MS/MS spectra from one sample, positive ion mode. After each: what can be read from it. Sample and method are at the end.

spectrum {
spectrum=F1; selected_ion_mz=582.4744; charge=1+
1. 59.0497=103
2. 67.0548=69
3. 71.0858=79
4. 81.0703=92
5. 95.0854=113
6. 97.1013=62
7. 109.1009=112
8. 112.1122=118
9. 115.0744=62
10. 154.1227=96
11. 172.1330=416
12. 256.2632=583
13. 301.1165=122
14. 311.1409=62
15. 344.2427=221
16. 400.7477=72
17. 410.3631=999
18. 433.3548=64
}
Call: Low-mass fragments fit 172.1330 C9H18NO2+, 154.1227 C9H16NO+, 112.1122 C7H14N+, 109.1009 C8H13+, 97.1013 C7H13+, 95.0854 C7H11+, 81.0703 C6H9+, 71.0858 C5H11+, 67.0548 C5H7+, 59.0497 C3H7O+. Tentative formulas, best first: C34H64NO6+ (82% of fragment height). tR 8.9 min.

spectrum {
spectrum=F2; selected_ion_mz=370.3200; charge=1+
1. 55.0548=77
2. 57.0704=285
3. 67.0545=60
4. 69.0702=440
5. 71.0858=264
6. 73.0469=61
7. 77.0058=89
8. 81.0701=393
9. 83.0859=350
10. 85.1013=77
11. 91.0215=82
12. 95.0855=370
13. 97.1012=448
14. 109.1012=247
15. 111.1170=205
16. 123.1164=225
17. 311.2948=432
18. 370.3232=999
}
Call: Low-mass fragments fit 123.1164 C9H15+, 111.1170 C8H15+, 109.1012 C8H13+, 97.1012 C7H13+, 95.0855 C7H11+, 85.1013 C6H13+, 83.0859 C6H11+, 81.0701 C6H9+, 71.0858 C5H11+, 69.0702 C5H9+, 67.0545 C5H7+, 57.0704 C4H9+, 55.0548 C4H7+. tR 9.0 min.

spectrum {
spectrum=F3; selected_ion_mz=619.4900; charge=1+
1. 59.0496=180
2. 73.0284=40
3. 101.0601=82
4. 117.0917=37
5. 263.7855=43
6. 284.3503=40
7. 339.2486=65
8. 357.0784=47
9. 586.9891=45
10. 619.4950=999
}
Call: Low-mass fragments fit 101.0601 C5H9O2+, 73.0284 C3H5O2+, 59.0496 C3H7O+. tR 9.1 min.

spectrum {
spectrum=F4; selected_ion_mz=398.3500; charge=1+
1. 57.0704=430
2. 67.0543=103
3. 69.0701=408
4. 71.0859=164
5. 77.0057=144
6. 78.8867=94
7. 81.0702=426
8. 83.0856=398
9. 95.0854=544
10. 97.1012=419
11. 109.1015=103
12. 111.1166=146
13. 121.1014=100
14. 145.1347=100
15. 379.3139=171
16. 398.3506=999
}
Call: Low-mass fragments fit 121.1014 C9H13+, 111.1166 C8H15+, 109.1015 C8H13+, 97.1012 C7H13+, 95.0854 C7H11+, 83.0856 C6H11+, 81.0702 C6H9+, 71.0859 C5H11+, 69.0701 C5H9+, 67.0543 C5H7+, 57.0704 C4H9+. tR 9.4 min.

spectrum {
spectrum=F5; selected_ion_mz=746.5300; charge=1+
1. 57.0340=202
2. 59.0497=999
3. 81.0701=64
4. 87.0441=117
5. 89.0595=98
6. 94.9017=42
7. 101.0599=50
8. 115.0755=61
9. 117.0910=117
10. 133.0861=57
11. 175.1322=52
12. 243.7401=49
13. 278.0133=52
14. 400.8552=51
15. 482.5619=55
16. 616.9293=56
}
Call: Low-mass fragments fit 133.0861 C6H13O3+, 117.0910 C6H13O2+, 115.0755 C6H11O2+, 101.0599 C5H9O2+, 89.0595 C4H9O2+, 87.0441 C4H7O2+, 81.0701 C6H9+, 59.0497 C3H7O+, 57.0340 C3H5O+. tR 9.3 min.

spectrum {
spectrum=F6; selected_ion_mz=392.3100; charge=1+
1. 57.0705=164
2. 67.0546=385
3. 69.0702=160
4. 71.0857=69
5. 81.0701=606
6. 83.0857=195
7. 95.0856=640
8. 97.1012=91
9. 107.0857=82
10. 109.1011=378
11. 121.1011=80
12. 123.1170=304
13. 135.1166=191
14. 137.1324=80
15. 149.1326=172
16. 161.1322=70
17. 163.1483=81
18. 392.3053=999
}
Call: Low-mass fragments fit 163.1483 C12H19+, 161.1322 C12H17+, 149.1326 C11H17+, 137.1324 C10H17+, 135.1166 C10H15+, 123.1170 C9H15+, 121.1011 C9H13+, 109.1011 C8H13+, 107.0857 C8H11+, 97.1012 C7H13+, 95.0856 C7H11+, 83.0857 C6H11+, 81.0701 C6H9+, 71.0857 C5H11+, 69.0702 C5H9+, 67.0546 C5H7+, 57.0705 C4H9+. tR 8.7 min.

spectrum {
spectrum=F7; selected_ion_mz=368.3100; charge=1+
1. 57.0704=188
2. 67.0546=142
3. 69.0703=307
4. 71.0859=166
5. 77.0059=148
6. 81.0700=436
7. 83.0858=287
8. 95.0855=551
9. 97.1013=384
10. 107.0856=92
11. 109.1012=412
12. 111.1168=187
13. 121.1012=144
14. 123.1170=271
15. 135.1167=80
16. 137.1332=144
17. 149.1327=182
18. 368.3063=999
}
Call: Low-mass fragments fit 149.1327 C11H17+, 135.1167 C10H15+, 123.1170 C9H15+, 121.1012 C9H13+, 111.1168 C8H15+, 109.1012 C8H13+, 107.0856 C8H11+, 97.1013 C7H13+, 95.0855 C7H11+, 83.0858 C6H11+, 81.0700 C6H9+, 71.0859 C5H11+, 69.0703 C5H9+, 67.0546 C5H7+, 57.0704 C4H9+. tR 8.6 min.

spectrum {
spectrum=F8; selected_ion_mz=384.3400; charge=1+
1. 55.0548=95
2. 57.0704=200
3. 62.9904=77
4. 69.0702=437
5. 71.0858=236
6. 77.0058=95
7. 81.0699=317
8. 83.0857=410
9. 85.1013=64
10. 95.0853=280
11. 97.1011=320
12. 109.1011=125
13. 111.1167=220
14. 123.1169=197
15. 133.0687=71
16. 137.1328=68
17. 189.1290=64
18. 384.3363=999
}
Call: Low-mass fragments fit 137.1328 C10H17+, 123.1169 C9H15+, 111.1167 C8H15+, 109.1011 C8H13+, 97.1011 C7H13+, 95.0853 C7H11+, 85.1013 C6H13+, 83.0857 C6H11+, 81.0699 C6H9+, 71.0858 C5H11+, 69.0702 C5H9+, 57.0704 C4H9+, 55.0548 C4H7+. tR 9.2 min.

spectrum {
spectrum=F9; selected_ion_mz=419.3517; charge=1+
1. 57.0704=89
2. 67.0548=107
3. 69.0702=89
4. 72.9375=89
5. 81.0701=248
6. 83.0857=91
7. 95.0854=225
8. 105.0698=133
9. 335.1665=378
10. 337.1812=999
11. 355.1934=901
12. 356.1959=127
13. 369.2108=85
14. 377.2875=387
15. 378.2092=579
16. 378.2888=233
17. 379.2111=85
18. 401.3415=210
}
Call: Composition C27H47O3+; not identified further. A better scan would help confirm this. Much of the strong signal is not assigned to this ion. tR 8.4 min.

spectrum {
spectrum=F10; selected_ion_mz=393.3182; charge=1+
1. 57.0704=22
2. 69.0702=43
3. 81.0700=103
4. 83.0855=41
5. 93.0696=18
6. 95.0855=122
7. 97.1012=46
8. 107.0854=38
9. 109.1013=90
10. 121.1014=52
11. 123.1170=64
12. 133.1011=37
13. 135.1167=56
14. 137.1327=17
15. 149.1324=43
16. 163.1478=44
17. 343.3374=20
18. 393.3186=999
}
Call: Tentative formulas, best first: C25H45OS+ (96% of fragment height). If C25H45OS+: fragments: 163.1478 C12H19+, 149.1324 C11H17+, 137.1327 C10H17+, 135.1167 C10H15+, 133.1011 C10H13+, 123.1170 C9H15+, 121.1014 C9H13+, 109.1013 C8H13+, 107.0854 C8H11+, 97.1012 C7H13+, 95.0855 C7H11+, 93.0696 C7H9+, 83.0855 C6H11+, 81.0700 C6H9+, 69.0702 C5H9+, 57.0704 C4H9+. tR 9.2 min.

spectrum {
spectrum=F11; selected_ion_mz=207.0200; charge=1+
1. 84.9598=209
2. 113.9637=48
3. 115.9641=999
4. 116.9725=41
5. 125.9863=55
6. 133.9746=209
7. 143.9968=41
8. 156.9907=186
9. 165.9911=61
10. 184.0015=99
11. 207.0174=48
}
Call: Likely inorganic or metal-containing ion. tR 8.2 min.

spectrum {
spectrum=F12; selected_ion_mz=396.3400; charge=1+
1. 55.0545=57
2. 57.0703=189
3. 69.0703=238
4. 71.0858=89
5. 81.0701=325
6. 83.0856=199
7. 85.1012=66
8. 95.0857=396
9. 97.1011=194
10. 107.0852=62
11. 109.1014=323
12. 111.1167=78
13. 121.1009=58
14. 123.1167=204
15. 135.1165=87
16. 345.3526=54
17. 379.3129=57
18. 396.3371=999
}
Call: Losses from the precursor: NH3 to 379.3129. Tentative formulas, best first: C23H46N3S+ (93% of fragment height). Top candidate: [M+H]+ of C23H45N3S. If C23H46N3S+: assigned ions: 379.3129 C23H43N2S+, 135.1165 C10H15+, 123.1167 C9H15+, 121.1009 C9H13+, 111.1167 C8H15+, 109.1014 C8H13+, 107.0852 C8H11+, 97.1011 C7H13+, 95.0857 C7H11+, 85.1012 C6H13+, 83.0856 C6H11+, 81.0701 C6H9+, 71.0858 C5H11+, 69.0703 C5H9+, 57.0703 C4H9+, 55.0545 C4H7+. tR 9.2 min.

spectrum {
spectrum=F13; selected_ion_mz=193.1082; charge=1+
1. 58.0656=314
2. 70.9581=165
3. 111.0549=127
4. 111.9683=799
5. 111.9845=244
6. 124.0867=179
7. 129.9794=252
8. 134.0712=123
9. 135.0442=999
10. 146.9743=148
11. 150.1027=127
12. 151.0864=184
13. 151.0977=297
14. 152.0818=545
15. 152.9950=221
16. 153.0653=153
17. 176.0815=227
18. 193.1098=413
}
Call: Tentative composition C9H13N4O+. Another ion of the same compound would help confirm this. tR 9.2 min.

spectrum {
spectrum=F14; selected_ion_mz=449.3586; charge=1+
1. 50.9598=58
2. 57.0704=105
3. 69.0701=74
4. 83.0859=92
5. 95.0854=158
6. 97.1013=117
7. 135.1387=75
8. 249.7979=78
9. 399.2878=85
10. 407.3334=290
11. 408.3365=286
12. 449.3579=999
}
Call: Composition C26H50NaO4+; not identified further. A better scan would help confirm this. tR 9.4 min.

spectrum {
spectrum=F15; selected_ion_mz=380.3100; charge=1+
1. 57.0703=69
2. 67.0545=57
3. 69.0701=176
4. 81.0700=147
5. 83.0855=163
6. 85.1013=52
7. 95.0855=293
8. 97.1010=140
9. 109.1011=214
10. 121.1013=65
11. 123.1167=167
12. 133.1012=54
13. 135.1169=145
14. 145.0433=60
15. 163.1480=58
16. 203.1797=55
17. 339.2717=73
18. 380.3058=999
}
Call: Low-mass fragments fit 163.1480 C12H19+, 135.1169 C10H15+, 133.1012 C10H13+, 123.1167 C9H15+, 121.1013 C9H13+, 109.1011 C8H13+, 97.1010 C7H13+, 95.0855 C7H11+, 85.1013 C6H13+, 83.0855 C6H11+, 81.0700 C6H9+, 69.0701 C5H9+, 67.0545 C5H7+, 57.0703 C4H9+. tR 8.6 min.

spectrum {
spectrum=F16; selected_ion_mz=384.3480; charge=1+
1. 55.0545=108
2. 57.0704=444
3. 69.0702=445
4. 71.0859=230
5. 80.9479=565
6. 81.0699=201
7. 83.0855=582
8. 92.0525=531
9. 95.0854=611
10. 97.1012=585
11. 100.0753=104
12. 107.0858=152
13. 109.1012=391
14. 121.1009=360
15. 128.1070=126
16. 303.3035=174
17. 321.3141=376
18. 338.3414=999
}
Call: Likely formula C23H45NO3 ([M+H]+, ion C23H46NO3+). tR 8.4 min.
Fragment ions: 338.3414 = C22H44NO+ loss of CH2O2; 128.1070 = C7H14NO+; 121.1009 = C9H13+; 109.1012 = C8H13+; 107.0858 = C8H11+; 100.0753 = C5H10NO+; 97.1012 = C7H13+; 95.0854 = C7H11+; 83.0855 = C6H11+; 81.0699 = C6H9+; 71.0859 = C5H11+; 69.0702 = C5H9+; 57.0704 = C4H9+; 55.0545 = C4H7+
Possible structures for C23H45NO3 [M+H]+ (probability): 23-amino-23-oxotricosanoic acid, NC(=O)CCCCCCCCCCCCCCCCCCCCCC(=O)O: 14%; other: 86%

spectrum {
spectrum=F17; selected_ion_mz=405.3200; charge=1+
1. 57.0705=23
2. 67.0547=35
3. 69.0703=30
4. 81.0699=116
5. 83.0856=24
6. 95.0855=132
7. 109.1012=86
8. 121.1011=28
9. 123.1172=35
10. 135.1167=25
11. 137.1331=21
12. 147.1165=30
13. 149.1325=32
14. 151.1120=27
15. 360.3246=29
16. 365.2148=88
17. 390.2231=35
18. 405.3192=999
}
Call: Low-mass fragments fit 151.1120 C10H15O+, 149.1325 C11H17+, 147.1165 C11H15+, 135.1167 C10H15+, 123.1172 C9H15+, 121.1011 C9H13+, 109.1012 C8H13+, 95.0855 C7H11+, 83.0856 C6H11+, 81.0699 C6H9+, 69.0703 C5H9+, 67.0547 C5H7+, 57.0705 C4H9+. tR 8.9 min.

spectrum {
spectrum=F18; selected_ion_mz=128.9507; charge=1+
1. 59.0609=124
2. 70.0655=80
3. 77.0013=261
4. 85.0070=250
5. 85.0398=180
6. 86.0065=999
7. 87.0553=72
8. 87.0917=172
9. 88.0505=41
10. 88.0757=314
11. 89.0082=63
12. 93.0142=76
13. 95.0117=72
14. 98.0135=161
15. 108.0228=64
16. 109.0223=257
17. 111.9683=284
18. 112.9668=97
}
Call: No confident match or formula. tR 8.9 min.

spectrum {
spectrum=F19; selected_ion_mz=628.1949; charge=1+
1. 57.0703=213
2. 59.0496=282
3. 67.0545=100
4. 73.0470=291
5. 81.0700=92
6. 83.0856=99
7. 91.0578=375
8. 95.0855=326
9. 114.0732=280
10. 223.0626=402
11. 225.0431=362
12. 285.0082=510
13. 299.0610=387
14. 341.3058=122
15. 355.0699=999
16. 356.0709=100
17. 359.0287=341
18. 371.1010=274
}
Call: Likely siloxane background ion. tR 8.9 min.

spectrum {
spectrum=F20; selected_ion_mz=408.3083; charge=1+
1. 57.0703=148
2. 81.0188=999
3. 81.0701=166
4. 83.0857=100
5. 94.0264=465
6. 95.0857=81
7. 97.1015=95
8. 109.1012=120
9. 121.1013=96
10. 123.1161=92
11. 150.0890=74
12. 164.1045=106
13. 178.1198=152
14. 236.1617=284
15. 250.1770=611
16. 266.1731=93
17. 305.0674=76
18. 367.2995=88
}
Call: Low-mass fragments fit 121.1013 C9H13+, 109.1012 C8H13+, 97.1015 C7H13+, 95.0857 C7H11+, 83.0857 C6H11+, 81.0701 C6H9+, 57.0703 C4H9+. tR 8.3 min.

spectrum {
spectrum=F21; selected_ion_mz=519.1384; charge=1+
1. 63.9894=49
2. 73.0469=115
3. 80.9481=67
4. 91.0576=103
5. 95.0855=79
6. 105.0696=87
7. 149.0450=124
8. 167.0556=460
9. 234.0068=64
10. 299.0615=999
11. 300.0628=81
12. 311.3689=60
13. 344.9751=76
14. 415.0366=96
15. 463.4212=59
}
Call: Likely siloxane background ion. tR 8.3 min.

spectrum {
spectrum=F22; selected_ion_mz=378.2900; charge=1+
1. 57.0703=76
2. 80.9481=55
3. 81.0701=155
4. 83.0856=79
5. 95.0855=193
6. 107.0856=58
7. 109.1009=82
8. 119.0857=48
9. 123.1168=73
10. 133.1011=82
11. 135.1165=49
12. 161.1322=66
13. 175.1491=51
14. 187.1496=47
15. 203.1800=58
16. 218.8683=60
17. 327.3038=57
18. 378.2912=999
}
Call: Low-mass fragments fit 161.1322 C12H17+, 135.1165 C10H15+, 133.1011 C10H13+, 123.1168 C9H15+, 119.0857 C9H11+, 109.1009 C8H13+, 107.0856 C8H11+, 95.0855 C7H11+, 83.0856 C6H11+, 81.0701 C6H9+, 57.0703 C4H9+. Tentative formulas, best first: C25H36N3+ (69% of fragment height). tR 8.3 min.

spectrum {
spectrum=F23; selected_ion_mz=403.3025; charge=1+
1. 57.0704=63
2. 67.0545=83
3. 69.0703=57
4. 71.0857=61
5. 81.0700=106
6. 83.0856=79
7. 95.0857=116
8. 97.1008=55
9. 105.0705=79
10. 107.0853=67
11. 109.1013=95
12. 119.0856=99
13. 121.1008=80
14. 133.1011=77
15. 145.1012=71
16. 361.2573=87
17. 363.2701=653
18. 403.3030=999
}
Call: Low-mass fragments fit 145.1012 C11H13+, 133.1011 C10H13+, 121.1008 C9H13+, 119.0856 C9H11+, 109.1013 C8H13+, 107.0853 C8H11+, 105.0705 C8H9+, 97.1008 C7H13+, 95.0857 C7H11+, 83.0856 C6H11+, 81.0700 C6H9+, 71.0857 C5H11+, 69.0703 C5H9+, 67.0545 C5H7+, 57.0704 C4H9+. tR 8.5 min.

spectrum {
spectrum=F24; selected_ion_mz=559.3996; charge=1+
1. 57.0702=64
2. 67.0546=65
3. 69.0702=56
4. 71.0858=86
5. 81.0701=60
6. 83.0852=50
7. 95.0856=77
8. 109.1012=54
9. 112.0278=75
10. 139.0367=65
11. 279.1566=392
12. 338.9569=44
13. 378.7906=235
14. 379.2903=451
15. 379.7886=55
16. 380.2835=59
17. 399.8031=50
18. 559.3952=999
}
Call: Low-mass fragments fit 109.1012 C8H13+, 95.0856 C7H11+, 83.0852 C6H11+, 81.0701 C6H9+, 71.0858 C5H11+, 69.0702 C5H9+, 67.0546 C5H7+, 57.0702 C4H9+. tR 8.5 min.

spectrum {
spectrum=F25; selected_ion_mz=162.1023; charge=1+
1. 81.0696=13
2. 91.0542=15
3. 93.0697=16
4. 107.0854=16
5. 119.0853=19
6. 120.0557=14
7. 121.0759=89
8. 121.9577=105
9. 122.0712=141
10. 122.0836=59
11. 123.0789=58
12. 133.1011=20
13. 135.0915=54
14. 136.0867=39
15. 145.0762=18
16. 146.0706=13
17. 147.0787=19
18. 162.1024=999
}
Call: Tentative composition C9H12N3+. tR 8.7 min.
Fragment ions: 162.1024 = precursor; 147.0787 = C8H9N3+•; 146.0706 = C8H8N3+ loss of CH4; 145.0762 = C9H9N2+ loss of NH3; 136.0867 = C7H10N3+ loss of C2H2; 135.0915 = C8H11N2+ loss of HCN; 123.0789 = C6H9N3+•; 122.0836 = C7H10N2+•; 122.0712 = C6H8N3+ loss of C3H4; 121.0759 = C7H9N2+ loss of C2H3N; 120.0557 = C6H6N3+ loss of C3H6; 107.0854 = C8H11+ loss of CHN3; 93.0697 = C7H9+ loss of C2H3N3; 91.0542 = C7H7+ loss of C2H5N3; 81.0696 = C6H9+ loss of C3H3N3

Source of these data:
Species: Mus musculus
Instrument: Q Exactive
Study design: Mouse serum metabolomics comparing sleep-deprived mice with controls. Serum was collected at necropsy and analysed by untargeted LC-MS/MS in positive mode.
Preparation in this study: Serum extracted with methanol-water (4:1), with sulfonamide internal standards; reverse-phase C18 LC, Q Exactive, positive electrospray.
Strain: C57BL/6N
Health: healthy
Material: serum
Method: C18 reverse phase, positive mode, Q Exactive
Treatment: control (no sleep deprivation)
Extract: methanol-water (4:1)
Dataset: ONR Primary - plasma
MassIVE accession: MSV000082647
